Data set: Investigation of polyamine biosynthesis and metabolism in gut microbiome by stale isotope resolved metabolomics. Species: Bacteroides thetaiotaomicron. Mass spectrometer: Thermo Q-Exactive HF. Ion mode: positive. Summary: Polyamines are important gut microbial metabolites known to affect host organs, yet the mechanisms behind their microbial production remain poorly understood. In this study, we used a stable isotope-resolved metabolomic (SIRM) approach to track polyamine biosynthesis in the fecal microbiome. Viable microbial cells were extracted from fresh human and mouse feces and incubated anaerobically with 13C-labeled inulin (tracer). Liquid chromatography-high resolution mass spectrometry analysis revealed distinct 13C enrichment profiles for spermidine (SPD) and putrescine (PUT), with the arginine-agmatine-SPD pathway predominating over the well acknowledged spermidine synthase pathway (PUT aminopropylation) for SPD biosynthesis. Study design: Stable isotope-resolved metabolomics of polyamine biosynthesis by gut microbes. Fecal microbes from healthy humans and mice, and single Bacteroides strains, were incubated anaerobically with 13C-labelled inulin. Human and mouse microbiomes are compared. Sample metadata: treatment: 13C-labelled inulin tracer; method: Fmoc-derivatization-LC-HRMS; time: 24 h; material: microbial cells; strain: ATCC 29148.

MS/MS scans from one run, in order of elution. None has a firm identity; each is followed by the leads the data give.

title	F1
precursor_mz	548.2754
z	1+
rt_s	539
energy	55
70.066/45 C4H8N+ | 114.055/12 C5H8NO2+ | 116.071/4 C5H10NO2+ | 130.086/2 | 178.078/32 C14H10+• | 179.086/100 C14H11+ | 180.089/8
Interpretation: Best ion formula, uncertain: C31H38N3O6+.

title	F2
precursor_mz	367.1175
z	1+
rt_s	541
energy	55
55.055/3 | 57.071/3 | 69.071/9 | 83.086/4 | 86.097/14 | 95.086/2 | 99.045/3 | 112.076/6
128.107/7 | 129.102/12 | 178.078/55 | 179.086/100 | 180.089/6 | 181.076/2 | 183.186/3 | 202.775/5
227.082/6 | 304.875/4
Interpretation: Low-mass fragments fit 129.102 C6H13N2O+, 128.107 C7H14NO+, 112.076 C6H10NO+, 86.097 C5H12N+, 69.071 C5H9+.

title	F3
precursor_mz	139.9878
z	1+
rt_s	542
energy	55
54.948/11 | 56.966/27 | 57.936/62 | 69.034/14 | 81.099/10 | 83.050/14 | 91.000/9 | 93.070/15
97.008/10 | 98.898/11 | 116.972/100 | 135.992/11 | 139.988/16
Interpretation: Likely inorganic or metal-containing ion. A better scan would help confirm this.

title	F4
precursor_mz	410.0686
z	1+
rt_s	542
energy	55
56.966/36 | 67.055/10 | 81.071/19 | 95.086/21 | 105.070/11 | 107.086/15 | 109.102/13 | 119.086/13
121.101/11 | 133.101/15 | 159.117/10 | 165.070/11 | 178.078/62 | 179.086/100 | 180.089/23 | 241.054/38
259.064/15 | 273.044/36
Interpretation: Low-mass fragments fit 133.101 C10H13+, 121.101 C9H13+, 119.086 C9H11+, 109.102 C8H13+, 107.086 C8H11+, 105.070 C8H9+, 95.086 C7H11+, 81.071 C6H9+. Candidate ion formulas, none certain: C13H20N3O8S2+ (score 0.41, explains 81%). The spectrum may be mixed.

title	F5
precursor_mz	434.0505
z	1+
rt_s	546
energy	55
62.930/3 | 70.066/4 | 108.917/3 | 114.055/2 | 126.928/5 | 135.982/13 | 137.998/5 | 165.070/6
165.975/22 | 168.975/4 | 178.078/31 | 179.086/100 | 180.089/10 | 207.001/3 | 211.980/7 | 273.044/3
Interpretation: Not annotated.

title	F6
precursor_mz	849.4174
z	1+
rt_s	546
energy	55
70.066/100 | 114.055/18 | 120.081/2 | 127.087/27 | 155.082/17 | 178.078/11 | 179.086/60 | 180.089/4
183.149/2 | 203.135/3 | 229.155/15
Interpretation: Low-mass fragments fit 127.087 C6H11N2O+, 114.055 C5H8NO2+, 70.066 C4H8N+.

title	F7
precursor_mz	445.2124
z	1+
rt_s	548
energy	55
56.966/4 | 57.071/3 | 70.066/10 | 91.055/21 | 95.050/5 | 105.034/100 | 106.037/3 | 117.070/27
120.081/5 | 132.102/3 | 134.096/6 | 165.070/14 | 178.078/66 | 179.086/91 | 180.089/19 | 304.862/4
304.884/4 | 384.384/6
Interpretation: Candidate ion formulas, none certain: C27H29N2O4+ (score 0.79, explains 72%). Top candidate: [M+H]+ of C27H28N2O4. Under C27H29N2O4+: main product ions: 179.086 C14H11+, 165.070 C13H9+, 134.096 C9H12N+, 120.081 C8H10N+, 117.070 C9H9+, 105.034 C7H5O+, 95.050 C6H7O+, 91.055 C7H7+, 70.066 C4H8N+.

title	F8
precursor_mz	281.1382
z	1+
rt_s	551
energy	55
55.055/6 C4H7+ | 57.034/11 C3H5O+ | 61.029/12 C2H5O2+ | 67.055/8 C5H7+ | 69.034/39 C4H5O+ | 81.071/6 C6H9+ | 83.050/11 C5H7O+ | 84.960/10
85.029/18 C4H5O2+ | 91.055/16 C7H7+ | 105.070/11 C8H9+ | 107.086/100 C8H11+ | 109.065/8 C7H9O+ | 119.086/7 C9H11+ | 135.081/24 C9H11O+ | 178.078/18 C14H10+•
179.086/18 C14H11+ | 203.146/14
Interpretation: The ion is C15H21O5+. A better scan would help confirm this.
